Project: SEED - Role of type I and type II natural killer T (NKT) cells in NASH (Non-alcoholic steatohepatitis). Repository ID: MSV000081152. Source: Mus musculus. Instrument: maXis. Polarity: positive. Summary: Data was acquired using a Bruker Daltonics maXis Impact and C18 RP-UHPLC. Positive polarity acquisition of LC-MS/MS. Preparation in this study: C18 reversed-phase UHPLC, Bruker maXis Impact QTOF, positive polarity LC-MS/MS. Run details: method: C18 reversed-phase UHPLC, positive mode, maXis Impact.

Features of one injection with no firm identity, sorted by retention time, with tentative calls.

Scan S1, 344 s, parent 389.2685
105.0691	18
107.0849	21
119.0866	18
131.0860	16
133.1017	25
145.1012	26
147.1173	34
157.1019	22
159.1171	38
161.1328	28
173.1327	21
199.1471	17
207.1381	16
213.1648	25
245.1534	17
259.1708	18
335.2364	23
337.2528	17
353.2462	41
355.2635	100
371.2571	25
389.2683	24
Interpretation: Composition C24H37O4+; not identified further. Class: Steroids and steroid derivatives.
Annotated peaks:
  107.0849: C8H11+
  119.0866: C9H11+
  131.0860: C10H11+
  133.1017: C10H13+
  145.1012: C11H13+
  147.1173: C11H15+
  157.1019: C12H13+
  159.1171: C12H15+
  161.1328: C12H17+
  173.1327: C13H17+
  207.1381: C13H19O2+
  213.1648: C16H21+
  245.1534: C16H21O2+
  335.2364: C24H31O+ (3 H2O lost)
  389.2683: precursor

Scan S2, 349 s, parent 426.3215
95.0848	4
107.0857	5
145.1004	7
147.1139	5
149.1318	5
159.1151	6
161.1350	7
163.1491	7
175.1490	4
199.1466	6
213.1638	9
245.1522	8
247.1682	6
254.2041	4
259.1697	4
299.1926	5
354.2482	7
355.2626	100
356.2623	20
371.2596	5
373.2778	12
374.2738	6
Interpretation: [M+NH4]+ of C24H40O5; probably cholic acid, CC(CCC(=O)O)C1CCC2C3C(O)CC4CC(O)CCC4(C)C3CC(O)C12C or a near isomer. A better scan would help confirm this.
Annotated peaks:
  95.0848: C7H11+
  107.0857: C8H11+
  149.1318: C11H17+
  163.1491: C12H19+
  175.1490: C13H19+
  213.1638: C16H21+
  355.2626: C24H35O2+ (H9NO3 lost)
Possible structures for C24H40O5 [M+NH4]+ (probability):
  cholic acid, CC(CCC(=O)O)C1CCC2C3C(O)CC4CC(O)CCC4(C)C3CC(O)C12C 10%
  avicholic acid, CC(CCC(=O)O)C1C(O)CC2C3C(O)CC4CC(O)CCC4(C)C3CCC21C 9%
  1,3,12-Trihydroxycholan-24-oic acid, CC(CCC(=O)O)C1CCC2C3CCC4CC(O)CC(O)C4(C)C3CC(O)C12C 9%
  CC(CCC(=O)O)C1CCC2C3C(O)CC4CC(O)CCC4(C)C3C(O)CC12C 7%
  3a,4b,12a-Trihydroxy-5b-cholanoic acid, CC(CCC(=O)O)C1CCC2C3CCC4C(O)C(O)CCC4(C)C3CC(O)C12C 6%
  none of these 59%

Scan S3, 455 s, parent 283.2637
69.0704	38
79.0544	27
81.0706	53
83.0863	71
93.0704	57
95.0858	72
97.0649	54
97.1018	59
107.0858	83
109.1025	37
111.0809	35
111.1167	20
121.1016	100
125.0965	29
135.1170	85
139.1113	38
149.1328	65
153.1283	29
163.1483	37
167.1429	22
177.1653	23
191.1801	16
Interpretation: C18H35O2+; most likely C18H34O2 as [M+H]+. No structure assigned.
Annotated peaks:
  69.0704: C5H9+
  79.0544: C6H7+
  81.0706: C6H9+
  83.0863: C6H11+
  93.0704: C7H9+
  95.0858: C7H11+
  97.0649: C6H9O+
  97.1018: C7H13+
  107.0858: C8H11+
  111.0809: C7H11O+
  111.1167: C8H15+
  121.1016: C9H13+
  125.0965: C8H13O+
  135.1170: C10H15+
  139.1113: C9H15O+
  149.1328: C11H17+
  153.1283: C10H17O+
  167.1429: C11H19O+

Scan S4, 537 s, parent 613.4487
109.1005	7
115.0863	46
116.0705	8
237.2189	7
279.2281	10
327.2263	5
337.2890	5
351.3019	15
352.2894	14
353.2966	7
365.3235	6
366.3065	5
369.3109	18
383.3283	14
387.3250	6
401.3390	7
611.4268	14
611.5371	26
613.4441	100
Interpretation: Small ions: 116.0705 C5H10NO2+, 115.0863 C5H11N2O+.

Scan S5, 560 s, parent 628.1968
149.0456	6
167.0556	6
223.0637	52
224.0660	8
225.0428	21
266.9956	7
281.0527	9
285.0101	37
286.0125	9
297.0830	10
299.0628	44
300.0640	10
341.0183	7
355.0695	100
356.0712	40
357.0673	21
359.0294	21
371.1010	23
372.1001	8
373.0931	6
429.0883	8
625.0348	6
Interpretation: Reads as siloxane background ion.

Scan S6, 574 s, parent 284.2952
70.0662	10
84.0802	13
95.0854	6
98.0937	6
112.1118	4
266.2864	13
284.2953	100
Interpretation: C18H38NO+; most likely C18H37NO as [M+H]+. No structure assigned. A better scan would help confirm this.
Annotated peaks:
  70.0662: C4H8N+
  84.0802: C5H10N+
  95.0854: C7H11+
  112.1118: C7H14N+
  284.2953: precursor

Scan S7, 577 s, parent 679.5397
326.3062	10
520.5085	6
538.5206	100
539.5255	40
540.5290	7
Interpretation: Tentatively the lipid PE-Cer 34:0;O3 (C36H75N2O7P, [M+H]+).
Annotated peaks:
  326.3062: C20H40NO2+
  520.5085: C34H66NO2+
  538.5206: C34H68NO3+

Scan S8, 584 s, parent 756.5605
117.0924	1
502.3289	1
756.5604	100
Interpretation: Composition C40H79NNaO10+; not identified further. Another ion of the same compound would help confirm this.

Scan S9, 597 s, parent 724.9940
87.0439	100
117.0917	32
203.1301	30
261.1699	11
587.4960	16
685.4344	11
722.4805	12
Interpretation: Small ions: 117.0917 C6H13O2+, 87.0439 C4H7O2+.

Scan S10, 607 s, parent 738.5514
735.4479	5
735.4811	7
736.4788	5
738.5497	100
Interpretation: Composition C40H77NNaO9+; not identified further. Another ion of the same compound would help confirm this.

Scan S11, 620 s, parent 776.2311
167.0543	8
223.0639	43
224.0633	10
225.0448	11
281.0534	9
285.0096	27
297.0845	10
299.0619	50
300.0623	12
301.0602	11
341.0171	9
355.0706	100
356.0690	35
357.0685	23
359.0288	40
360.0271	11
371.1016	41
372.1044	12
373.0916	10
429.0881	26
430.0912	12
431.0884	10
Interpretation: Reads as siloxane background ion.

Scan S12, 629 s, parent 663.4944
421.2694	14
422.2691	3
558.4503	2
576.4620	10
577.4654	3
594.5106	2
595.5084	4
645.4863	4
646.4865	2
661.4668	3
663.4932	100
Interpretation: C36H68N2NaO7+; most likely C36H68N2O7 as [M+Na]+. No structure assigned. A better scan would help confirm this.
Annotated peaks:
  421.2694: C21H38N2NaO5+
  558.4503: C33H61NNaO4+
  594.5106: C36H68NO5+ (NNaO2 lost)
  663.4932: precursor
Possible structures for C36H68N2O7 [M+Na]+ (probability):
  CC(C)CCCCCCCCCCCC(=O)OC(CCCCCCCCCCC(C)C)CC(=O)NCC(=O)NC(CO)C(=O)O 20%
  Topostin D (D640), CCCCCCCCCCCCCC(CC(=O)NCC(=O)NC(CO)C(=O)O)OC(=O)CCCCCCCCCCCC(C)C 4%
  CC(C)CCCCCCCCCCCC(CC(=O)NCC(=O)NC(CO)C(=O)O)OC(=O)CCCCCCCCCCC(C)C (in silico) 4%
  CCCCCCCCCCCCCC(=O)OC(CCCCCCCC)CCCCCCCC(=O)NCC(=O)NC(CO)C(=O)O 3%
  NAGlySer 15:0/16:0, CCCCCCCCCCCCCCC(=O)OC(CCCCCCCC)CCCCCCC(=O)NCC(=O)NC(CO)C(=O)O 3%
  none of these 66%

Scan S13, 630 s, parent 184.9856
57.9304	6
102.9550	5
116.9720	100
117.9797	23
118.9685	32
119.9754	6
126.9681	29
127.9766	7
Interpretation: Reads as inorganic or metal-containing ion.

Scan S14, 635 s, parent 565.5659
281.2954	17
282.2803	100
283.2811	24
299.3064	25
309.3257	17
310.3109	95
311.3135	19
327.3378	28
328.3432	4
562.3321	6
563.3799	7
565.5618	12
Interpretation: [M+H]+ of C36H72N2O2; probably N-[2-(hexadecanoylamino)ethyl]octadecanamide, CCCCCCCCCCCCCCCCCC(=O)NCCNC(=O)CCCCCCCCCCCCCCC or a near isomer.
Annotated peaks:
  281.2954: C18H37N2+
  282.2803: C18H36NO+
  299.3064: C18H39N2O+
  310.3109: C20H40NO+
  327.3378: C20H43N2O+
  565.5618: precursor
Possible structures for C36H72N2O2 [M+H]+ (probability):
  N-[2-(hexadecanoylamino)ethyl]octadecanamide, CCCCCCCCCCCCCCCCCC(=O)NCCNC(=O)CCCCCCCCCCCCCCC 73%
  none of these 27%

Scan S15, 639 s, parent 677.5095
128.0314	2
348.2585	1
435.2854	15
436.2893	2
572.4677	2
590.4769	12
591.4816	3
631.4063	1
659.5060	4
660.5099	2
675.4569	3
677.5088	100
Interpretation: C37H70N2NaO7+; most likely C37H70N2O7 as [M+Na]+. No structure assigned.

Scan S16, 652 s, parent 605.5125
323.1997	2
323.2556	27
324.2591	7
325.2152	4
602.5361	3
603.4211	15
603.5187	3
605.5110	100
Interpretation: C36H70NaO5+; most likely C36H70O5 as [M+Na]+. No structure assigned. Class: Fatty Acyls. Another ion of the same compound would help confirm this.
Annotated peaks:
  323.2556: C18H36NaO3+
  605.5110: precursor

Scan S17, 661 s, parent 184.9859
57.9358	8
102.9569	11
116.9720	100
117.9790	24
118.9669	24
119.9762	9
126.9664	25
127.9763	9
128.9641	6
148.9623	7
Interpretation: Reads as inorganic or metal-containing ion.

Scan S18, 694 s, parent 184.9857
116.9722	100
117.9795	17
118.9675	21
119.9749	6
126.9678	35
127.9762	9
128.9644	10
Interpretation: Reads as inorganic or metal-containing ion.

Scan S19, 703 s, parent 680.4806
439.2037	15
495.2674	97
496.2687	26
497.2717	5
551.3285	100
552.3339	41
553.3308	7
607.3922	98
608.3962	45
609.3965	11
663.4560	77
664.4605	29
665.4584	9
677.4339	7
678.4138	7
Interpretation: Likely Tris(2,4-di-tert-butylphenyl)phosphate, CC(C)(C)c1ccc(OP(=O)(Oc2ccc(C(C)(C)C)cc2C(C)(C)C)Oc2ccc(C(C)(C)C)cc2C(C)(C)C)c(C(C)(C)C)c1 (C42H63O4P, [M+NH4]+).
Annotated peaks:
  439.2037: C26H32O4P+
  495.2674: C30H40O4P+
  551.3285: C34H48O4P+
  607.3922: C38H56O4P+ (C4H11N lost)
  663.4560: C42H64O4P+ (NH3 lost)
Possible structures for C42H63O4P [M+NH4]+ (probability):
  Tris(2,4-di-tert-butylphenyl)phosphate, CC(C)(C)c1ccc(OP(=O)(Oc2ccc(C(C)(C)C)cc2C(C)(C)C)Oc2ccc(C(C)(C)C)cc2C(C)(C)C)c(C(C)(C)C)c1 80%
  none of these 20%

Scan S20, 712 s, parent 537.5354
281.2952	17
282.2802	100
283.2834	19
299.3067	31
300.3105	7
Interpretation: Tentatively N-[2-(hexadecanoylamino)ethyl]hexadecanamide, CCCCCCCCCCCCCCCC(=O)NCCNC(=O)CCCCCCCCCCCCCCC or a related isomer (C34H68N2O2, [M+H]+). Class: Fatty Acyls.
Annotated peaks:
  281.2952: C18H37N2+
  282.2802: C18H36NO+
  299.3067: C18H39N2O+
Possible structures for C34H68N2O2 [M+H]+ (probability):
  N-[2-(hexadecanoylamino)ethyl]hexadecanamide, CCCCCCCCCCCCCCCC(=O)NCCNC(=O)CCCCCCCCCCCCCCC 68%
  none of these 32%

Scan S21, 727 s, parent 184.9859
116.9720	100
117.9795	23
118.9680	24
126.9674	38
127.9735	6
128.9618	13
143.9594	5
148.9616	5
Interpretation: Reads as inorganic or metal-containing ion.

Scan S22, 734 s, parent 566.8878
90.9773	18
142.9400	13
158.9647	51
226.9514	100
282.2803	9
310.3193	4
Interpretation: Reads as inorganic or metal-containing ion.

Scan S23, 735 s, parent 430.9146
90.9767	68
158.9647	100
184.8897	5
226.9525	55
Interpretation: Probably not a sample metabolite as such: salt cluster ion, C6H6O12Na7+.
